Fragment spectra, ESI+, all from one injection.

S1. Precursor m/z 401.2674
strong (>30%): 151.0750 [C9H11O2+] 191.1066 [C12H15O2+]
medium (5-30%): 123.0801 [C8H11O+] 135.1158 [C10H15+] 152.0794 177.0910 [C11H13O2+] 205.1214 [C13H17O2+ (C12H20O2 lost)]
weak (<5%): 109.1011 [C8H13+] 192.1093
Annotation: [M+H]+ of C25H36O4; best candidate, uncertain: 11'-carboxy-gamma-tocotrienol, CC(=CCCC1(C)CCc2cc(O)c(C)c(C)c2O1)CCC=C(C)CCC(=O)O. RT = 425 s.
Ranked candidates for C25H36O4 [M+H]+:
11'-carboxy-gamma-tocotrienol, CC(=CCCC1(C)CCc2cc(O)c(C)c(C)c2O1)CCC=C(C)CCC(=O)O: 0.57
not listed: 0.43

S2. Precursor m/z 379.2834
strong (>30%): 123.0440 [C7H7O2+]
medium (5-30%): 81.0708 [C6H9+] 97.0681 111.0456 [C6H7O2+] 121.0988 123.0794 [C8H11O+] 124.0486 137.0580 163.0741 [C10H11O2+] 165.0907 [C10H13O2+] 179.1410 191.0674 193.0848 [C11H13O3+ (C12H26O lost)] 209.0791 [C11H13O4+ (C12H26 lost)] 233.1492 235.1226 267.1218 319.2240 321.2099 333.2747 339.2176 361.2719 [C23H37O3+ (H2O lost)] 362.2745 377.2248 377.2622
weak (<5%): 251.0950 345.2331
Annotation: Ion formula probably C23H39O4+. RT = 430 s

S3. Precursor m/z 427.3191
strong (>30%): 151.0750 [C9H11O2+]
medium (5-30%): 95.0860 [C7H11+] 107.0857 [C8H11+] 121.1019 [C9H13+] 123.0797 [C8H11O+] 165.0913 [C10H13O2+] 177.0914 [C11H13O2+] 191.1064 [C12H15O2+] 205.1210 [C13H17O2+] 339.2198 357.2326
weak (<5%): 81.0688 [C6H9+] 109.1008 [C8H13+] 123.1171 [C9H15+] 135.1161 [C10H15+] 137.0569 152.0782 181.0826 321.2082
Annotation: Ion formula probably C28H43O3+. RT = 433 s.
Ranked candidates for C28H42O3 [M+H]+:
13'-Hydroxy-gamma-tocotrienol, CC(=CCCC(C)=CCCC(C)=CCCC1(C)CCc2cc(O)c(C)c(C)c2O1)CO: 0.30
not listed: 0.70

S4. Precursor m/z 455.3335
strong (>30%): 455.3322 [C24H48NaO6+ precursor]
medium (5-30%): 115.0369 [C3H8NaO3+] 123.0410 [C5H8NaO2+]
weak (<5%): 109.1011 [C8H13+] 123.0785 [C6H12NaO+] 123.1159 133.0998 135.0814 [C9H11O+] 137.0558 139.0762 [C8H11O2+] 149.0958 [C10H13O+] 149.1302 153.0528 [C6H10NaO3+] 159.1155 161.1343 165.0910 [C10H13O2+] 179.1051 [C9H16NaO2+] 181.0798 187.1492 [C14H19+] 189.0886 195.1002 197.0767 209.0773 237.1120 251.1207 267.1209 363.2897 453.2050
Annotation: Ion formula probably C24H48NaO6+. A better scan would help confirm this. RT = 436 s

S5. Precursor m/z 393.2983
strong (>30%): 123.0433 [C7H7O2+]
medium (5-30%): 123.0800 [C8H11O+] 124.0469 137.0603 [C8H9O2+] 149.0225 [C8H5O3+] 151.0730 163.0755 [C10H11O2+] 165.0886 193.0825 347.2930 [C23H39O2+ (CH2O2 lost)] 375.2891 [C24H39O3+ (H2O lost)] 391.2415
weak (<5%): 223.0959 [C12H15O4+ (C12H26 lost)] 265.1043 335.1766 376.2901 391.2855
Annotation: Ion C24H41O4+, likely [M+H]+ of C24H40O4; structure open. RT = 445 s

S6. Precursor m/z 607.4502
strong (>30%): 337.2332 [C18H34NaO4+] 607.4517 [C34H64NaO7+ precursor]
medium (5-30%): 338.2378
weak (<5%): 115.0742 [C6H11O2+] 123.0415 [C5H8NaO2+] 137.0573 [C6H10NaO2+] 165.0931 181.0836 [C8H14NaO3+] 193.0845 197.0781 [C8H14NaO4+] 209.0766 239.1247 [C11H20NaO4+] 251.1230 271.1155 293.2086 329.1557 361.2703 [C21H38NaO3+] 605.4020
Annotation: Ion formula probably C34H64NaO7+. A better scan would help confirm this. RT = 446 s

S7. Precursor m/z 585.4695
strong (>30%): 279.2303 [C18H31O2+]
medium (5-30%): 81.0683 95.0859 [C7H11+] 109.1013 [C8H13+] 121.1006 [C9H13+] 123.0408 123.0780 123.1179 [C9H15+] 135.1163 [C10H15+] 137.1320 [C10H17+] 147.1177 [C11H15+] 149.1325 [C11H17+] 151.1482 [C11H19+] 161.1321 [C12H17+] 165.1270 [C11H17O+] 193.0827 197.0790 209.0782 209.1524 [C13H21O2+] 217.1953 [C16H25+] 235.2057 [C16H27O+] 243.2093 [C18H27+] 253.2153 [C16H29O2+] 261.2216 [C18H29O+] 280.2326 297.2424 [C18H33O3+] 329.1538 567.4578 [C34H63O6+ (H2O lost)]
Annotation: Ion formula probably C34H65O7+. RT = 447 s

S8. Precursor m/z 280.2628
strong (>30%): 81.0698 [C6H9+ (C12H25NO lost)] 91.0540 [C7H7+ (C11H27NO lost)] 95.0854 [C7H11+ (C11H23NO lost)] 109.1009 [C8H13+ (C10H21NO lost)] 119.0869 [C9H11+ (C9H23NO lost)] 121.1010 [C9H13+ (C9H21NO lost)] 133.1006 [C10H13+ (C8H21NO lost)] 147.1154
medium (5-30%): 69.0693 [C5H9+] 79.0557 [C6H7+] 83.0846 [C6H11+ (C12H23NO lost)] 86.0605 [C4H8NO+ (C14H26 lost)] 93.0694 [C7H9+ (C11H25NO lost)] 97.0649 [C6H9O+ (C12H25N lost)] 97.1017 [C7H13+ (C11H21NO lost)] 105.0695 [C8H9+ (C10H25NO lost)] 107.0863 [C8H11+ (C10H23NO lost)] 111.0799 [C7H11O+ (C11H23N lost)] 114.0905 [C6H12NO+ (C12H22 lost)] 123.0805 [C8H11O+ (C10H23N lost)] 123.1173 [C9H15+ (C9H19NO lost)] 125.0968 [C8H13O+ (C10H21N lost)] 135.1163 [C10H15+ (C8H19NO lost)] 137.1313 [C10H17+ (C8H17NO lost)] 161.1337 175.1483 245.2253 [C18H29+ (H2O + NH3 lost)] 263.2393 [C18H31O+ (NH3 lost)]
Annotation: Probably FA 18:2 amide, C18H33NO, as [M+H]+. RT = 452 s

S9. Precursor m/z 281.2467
strong (>30%): 81.0696 [C6H9+] 95.0856 [C7H11+ (C11H22O2 lost)] 109.1006 [C8H13+ (C10H20O2 lost)]
medium (5-30%): 67.0551 [C5H7+] 69.0691 [C5H9+] 79.0542 [C6H7+] 82.0728 83.0860 [C6H11+ (C12H22O2 lost)] 91.0539 [C7H7+ (C11H26O2 lost)] 93.0704 [C7H9+ (C11H24O2 lost)] 96.0868 97.1009 [C7H13+ (C11H20O2 lost)] 105.0707 [C8H9+ (C10H24O2 lost)] 107.0849 [C8H11+ (C10H22O2 lost)] 119.0853 [C9H11+ (C9H22O2 lost)] 121.1000 [C9H13+ (C9H20O2 lost)] 123.1167 [C9H15+ (C9H18O2 lost)] 131.0835 133.1016 [C10H13+ (C8H20O2 lost)] 135.1152 137.0961 [C9H13O+ (C9H20O lost)] 137.1328 [C10H17+ (C8H16O2 lost)] 147.1154 149.1321 [C11H17+ (C7H16O2 lost)] 159.1167 161.1316 163.1466 177.1623
Annotation: A weak lead: FA 18:1;O, C18H34O3, [M+H-H2O]+. RT = 459 s

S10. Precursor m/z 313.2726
strong (>30%): 81.0704 [C6H9+] 83.0857 [C6H11+] 93.0695 [C7H9+] 95.0849 [C7H11+] 105.0697 [C8H9+] 107.0854 [C8H11+] 109.1010 [C8H13+] 119.0853 [C9H11+ (C10H26O3 lost)] 121.1005 [C9H13+ (C10H24O3 lost)] 133.1007 [C10H13+ (C9H24O3 lost)] 135.1166 [C10H15+ (C9H22O3 lost)] 147.1160 [C11H15+ (C8H22O3 lost)] 149.1314 [C11H17+ (C8H20O3 lost)]
medium (5-30%): 67.0552 [C5H7+] 69.0699 [C5H9+] 79.0549 [C6H7+] 91.0538 [C7H7+] 97.0650 [C6H9O+] 97.1016 [C7H13+] 111.0811 [C7H11O+] 111.1176 [C8H15+] 123.0805 [C8H11O+ (C11H26O2 lost)] 123.1169 [C9H15+ (C10H22O3 lost)] 137.0942 161.1307 163.1467 175.1484 245.2254 [C18H29+ (CH8O3 lost)]
Annotation: Ion C19H37O3+, likely [M+H]+ of C19H36O3; structure open. RT = 460 s

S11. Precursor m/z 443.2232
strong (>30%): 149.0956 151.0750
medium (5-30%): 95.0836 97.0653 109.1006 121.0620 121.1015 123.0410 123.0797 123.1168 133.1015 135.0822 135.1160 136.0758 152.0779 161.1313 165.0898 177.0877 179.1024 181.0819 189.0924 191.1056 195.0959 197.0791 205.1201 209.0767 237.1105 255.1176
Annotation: Low-mass fragments fit 133.1015 C10H13+, 121.1015 C9H13+. RT = 463 s

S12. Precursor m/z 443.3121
strong (>30%): 149.0958 [C10H13O+] 151.0747 [C9H11O2+] 191.1058 [C12H15O2+]
medium (5-30%): 95.0849 [C7H11+] 123.0413 123.0804 [C8H11O+] 152.0783 177.0902 [C11H13O2+] 205.1208 [C13H17O2+]
weak (<5%): 121.1004 [C9H13+] 150.0986 165.0888 181.0824 255.1177
Annotation: Tentatively CC(=CCCC1(C)CCc2c(C)c(O)cc(C)c2O1)CCC=C(C)CCCC(C)C(=O)O or a related isomer (C28H42O4, [M+H]+). RT = 467 s.
Ranked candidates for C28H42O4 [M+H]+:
CC(=CCCC1(C)CCc2c(C)c(O)cc(C)c2O1)CCC=C(C)CCCC(C)C(=O)O: 0.08
COc1cc(C)c2c(c1)CCC(C)(CCC=C(C)CCC=C(C)CCCC(C)C(=O)O)O2: 0.08
CC(=CCCC1(C)CCc2cc(O)c(C)c(C)c2O1)CCC=C(C)CCCC(C)C(=O)O (in silico): 0.07
COC(=O)C(C)CCCC(C)=CCCC(C)=CCCC1(C)CCc2cc(O)cc(C)c2O1: 0.04
not listed: 0.73

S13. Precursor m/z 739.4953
strong (>30%): 86.0963 [C5H12N+] 116.0703 [C5H10NO2+] 120.0801 [C8H10N+] 263.1378 459.3553 460.3589 737.4807 737.9810
medium (5-30%): 87.0992 108.0846 117.0737 123.0408 [C2H7N2O4+] 137.0558 [C3H9N2O4+] 181.0829 [C5H13N2O5+] 197.0767 [C5H13N2O6+] 233.1647 [C14H21N2O+] 253.1038 255.1219 261.1587 264.1418 346.2739 347.2761 364.2821 431.3615 461.3648 477.3673 624.4349 [C37H58N3O5+ (C5H9NO2 lost)]
weak (<5%): 365.2845
Annotation: Ion C42H67N4O7+, likely [M+H]+ of C42H66N4O7; structure open. A better scan would help confirm this. RT = 469 s

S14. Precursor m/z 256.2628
strong (>30%): 256.2616 [C16H34NO+ precursor]
medium (5-30%): 88.0741 95.0852 [C7H11+ (C9H23NO lost)] 102.0911 [C5H12NO+ (C11H22 lost)] 137.0967 139.0746 172.1688 [C10H22NO+ (C6H12 lost)]
weak (<5%): 74.0622 79.0541 [C6H7+ (C10H27NO lost)] 83.0863 [C6H11+ (C10H23NO lost)] 85.0627 107.0856 [C8H11+ (C8H23NO lost)] 109.1026 [C8H13+ (C8H21NO lost)] 111.0433 111.0787 116.1074 [C6H14NO+ (C10H20 lost)] 123.0789 130.1214 [C7H16NO+ (C9H18 lost)] 135.0780 144.1387 [C8H18NO+ (C8H16 lost)] 149.1313 200.2003 [C12H26NO+ (C4H8 lost)]
Annotation: Ion C16H34NO+, likely [M+H]+ of C16H33NO; structure open. Class: Fatty Acyls. RT = 472 s.
Ranked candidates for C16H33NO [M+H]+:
Palmitamide, CCCCCCCCCCCCCCCC(N)=O: 0.24
not listed: 0.76

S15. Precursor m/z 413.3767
strong (>30%): 149.0954 [C10H13O+] 189.1263 [C13H17O+]
medium (5-30%): 150.0991 151.0740 174.1038 175.1109 [C12H15O+] 190.1290 203.1433 [C14H19O+] 205.1222 209.0776
weak (<5%): 191.1054
Annotation: Tentatively alpha-Tocopherol, Cc1c(C)c2c(c(C)c1O)CCC(C)(CCCC(C)CCCC(C)CCCC(C)C)O2 or a related isomer (C29H50O2, [M+H-H2O]+). RT = 477 s.
Ranked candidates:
alpha-Tocopherol, Cc1c(C)c2c(c(C)c1O)CCC(C)(CCCC(C)CCCC(C)CCCC(C)C)O2 as [M+H-H2O]+: 0.58
2,5,7,8-tetramethyl-2-(4,8,12-trimethyltridecyl)chromene, Cc1cc(C)c2c(c1C)OC(C)(CCCC(C)CCCC(C)CCCC(C)C)C=C2 as [M+H]+ (in silico): 0.04
2-hexadecyl-2,5,7,8-tetramethyl-3,4-dihydrochromen-6-ol, CCCCCCCCCCCCCCCCC1(C)CCc2c(C)c(O)c(C)c(C)c2O1 as [M+H-H2O]+: 0.03
Cc1cc(C)c2c(c1C)OC(C)(CCCC(C)CCCC(C)CCCC(C)C)C(O)C2 as [M+H-H2O]+: 0.03
Cc1c(C)c2c(c(C)c1O)CC(C)(CCCC(C)CCCC(C)CCCC(C)C)OC2 as [M+H-H2O]+: 0.03
not listed: 0.29

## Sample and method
Species: Mus musculus
Acquired on: maXis
Study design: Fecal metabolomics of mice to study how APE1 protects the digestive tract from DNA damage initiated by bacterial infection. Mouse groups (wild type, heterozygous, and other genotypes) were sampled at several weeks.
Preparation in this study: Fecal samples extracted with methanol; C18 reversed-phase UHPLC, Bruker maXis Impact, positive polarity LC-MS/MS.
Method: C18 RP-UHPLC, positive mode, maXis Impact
Material: feces
Extract: methanol
Study: SEED Mouse Fecal
Tags: mouse, fecal, SEED
